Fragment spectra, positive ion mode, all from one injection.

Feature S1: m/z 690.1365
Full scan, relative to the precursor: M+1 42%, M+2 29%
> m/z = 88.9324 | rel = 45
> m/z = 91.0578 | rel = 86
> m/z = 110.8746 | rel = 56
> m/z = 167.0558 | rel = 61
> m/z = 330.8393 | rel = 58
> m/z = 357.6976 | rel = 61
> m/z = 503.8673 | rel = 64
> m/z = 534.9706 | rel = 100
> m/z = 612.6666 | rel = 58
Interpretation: Likely inorganic or metal-containing ion. RT = 133 s

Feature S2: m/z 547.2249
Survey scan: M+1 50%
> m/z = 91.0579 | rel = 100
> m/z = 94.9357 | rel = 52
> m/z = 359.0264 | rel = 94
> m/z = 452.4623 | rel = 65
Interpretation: Likely siloxane background ion. A better scan would help confirm this. RT = 133 s

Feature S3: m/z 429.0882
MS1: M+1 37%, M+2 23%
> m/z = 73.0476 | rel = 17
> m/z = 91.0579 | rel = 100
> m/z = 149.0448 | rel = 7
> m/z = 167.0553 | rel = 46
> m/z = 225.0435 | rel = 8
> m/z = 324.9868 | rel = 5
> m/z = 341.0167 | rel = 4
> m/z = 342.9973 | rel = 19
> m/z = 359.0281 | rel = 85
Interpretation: Likely siloxane background ion. RT = 134 s

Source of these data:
Sample origin: Homo sapiens
Mass spectrometer: Thermo Scientific Q Exactive Orbitrap
Time: run-in start (before transplantation)
Treatment: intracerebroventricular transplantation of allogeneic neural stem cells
Method: lipidomics positive mode
Material: cerebrospinal fluid
Clinical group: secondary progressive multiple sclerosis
Sample: time group: START
Project: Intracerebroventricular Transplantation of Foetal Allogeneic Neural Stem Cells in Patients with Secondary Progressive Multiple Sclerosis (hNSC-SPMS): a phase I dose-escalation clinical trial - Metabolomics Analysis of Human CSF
